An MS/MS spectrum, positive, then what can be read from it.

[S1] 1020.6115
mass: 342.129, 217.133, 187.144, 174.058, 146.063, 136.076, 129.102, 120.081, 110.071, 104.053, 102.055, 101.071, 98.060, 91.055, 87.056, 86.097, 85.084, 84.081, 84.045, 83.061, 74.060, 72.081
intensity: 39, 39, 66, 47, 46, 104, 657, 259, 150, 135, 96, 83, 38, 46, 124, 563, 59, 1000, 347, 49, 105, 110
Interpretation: Small ions: 120.081 C8H10N+, 110.071 C5H8N3+, 102.055 C4H8NO2+, 101.071 C4H9N2O+, 87.056 C3H7N2O+, 86.097 C5H12N+, 84.081 C5H10N+, 84.045 C4H6NO+, 74.060 C3H8NO+, 72.081 C4H10N+. Possible markers: 120.081 (phenylalanine immonium), 86.097 (leucine or isoleucine immonium), 84.081 (lysine or pipecolate immonium). Eluted at 6.1 min.

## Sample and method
Sample origin: Mus musculus
Acquired on: Q Exactive Plus
Study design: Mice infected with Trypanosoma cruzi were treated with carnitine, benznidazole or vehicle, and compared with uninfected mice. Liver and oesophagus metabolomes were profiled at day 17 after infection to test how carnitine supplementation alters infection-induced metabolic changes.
Run details: material: liver; method: C8 column, positive mode, Q Exactive Plus; health: acute Chagas disease; treatment: infected, carnitine; time: 17 days after infection; strain: C3H/HeJ
Title: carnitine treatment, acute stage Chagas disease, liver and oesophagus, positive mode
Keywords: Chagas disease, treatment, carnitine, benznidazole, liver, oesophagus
